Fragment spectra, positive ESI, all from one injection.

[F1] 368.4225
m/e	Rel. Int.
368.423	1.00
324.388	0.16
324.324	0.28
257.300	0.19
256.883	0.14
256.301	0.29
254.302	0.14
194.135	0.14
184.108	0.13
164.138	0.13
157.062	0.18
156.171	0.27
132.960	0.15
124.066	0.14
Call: Ion formula probably C25H54N+. A better scan would help confirm this. Much of the strong signal is not assigned to this ion. tR 8.3 min.

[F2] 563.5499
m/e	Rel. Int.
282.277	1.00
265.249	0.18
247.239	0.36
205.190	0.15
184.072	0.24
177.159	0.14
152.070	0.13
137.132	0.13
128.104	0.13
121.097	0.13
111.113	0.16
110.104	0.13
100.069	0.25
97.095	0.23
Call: Possibly a dimer of the ion at 282.277. Small ions: 137.132 C10H17+. Formula candidates: C36H71N2O2+, score 0.19. tR 8.5 min.

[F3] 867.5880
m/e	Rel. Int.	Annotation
791.568	0.14
693.462	0.14
618.399	0.12
506.271	0.17
446.248	0.17
437.178	0.15
432.201	0.24
392.191	0.12
391.186	0.21
390.190	1.00
372.179	0.18
344.186	0.13
271.225	0.15	C16H31O3+
101.066	0.40
Call: Ion formula probably C46H84NaO13+. This ion alone may not settle the call. tR 10.4 min.

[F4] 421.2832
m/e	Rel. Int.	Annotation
421.284	0.15	C27H37N2O2+ (precursor)
363.204	0.09	C23H27N2O2+ (loss of C4H10)
350.198	0.26
309.157	0.11	C19H21N2O2+ (loss of C8H16)
308.148	0.11
252.082	0.16
251.118	0.08	C16H15N2O+ (loss of C11H22O)
251.079	1.00	C15H11N2O2+ (loss of C12H26)
239.078	0.08
235.086	0.07	C15H11N2O+ (loss of C12H26O)
223.083	0.14
209.118	0.08
203.077	0.07
128.104	0.10
Call: C27H37N2O2+; most likely C27H36N2O2 as [M+H]+. No structure assigned. tR 10.5 min.
Possible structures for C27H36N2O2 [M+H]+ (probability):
- 0.38 1-(2-ethylhexylamino)-4-(pentylamino)anthracene-9,10-dione, CCCCCNc1ccc(NCC(CC)CCCC)c2c1C(=O)c1ccccc1C2=O
- 0.12 CCCCC(CC)CNc1ccc(NCCC(C)C)c2c1C(=O)c1ccccc1C2=O
- 0.50 other

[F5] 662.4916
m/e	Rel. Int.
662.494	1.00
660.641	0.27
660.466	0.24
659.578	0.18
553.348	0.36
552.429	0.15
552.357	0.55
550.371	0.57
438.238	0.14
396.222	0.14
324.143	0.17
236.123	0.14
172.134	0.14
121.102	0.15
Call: Small ions: 172.134 C9H18NO2+, 121.102 C9H13+. tR 10.8 min.

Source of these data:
Study organism: Homo sapiens
Mass spectrometer: maXis
Preparation in this study: Sputum-derived communities cultured in tubes, sectioned by depth, extracted with solvent; LC-MS/MS on a Bruker maXis.
Material: sputum culture section
Study: 3D WinCF Tubes
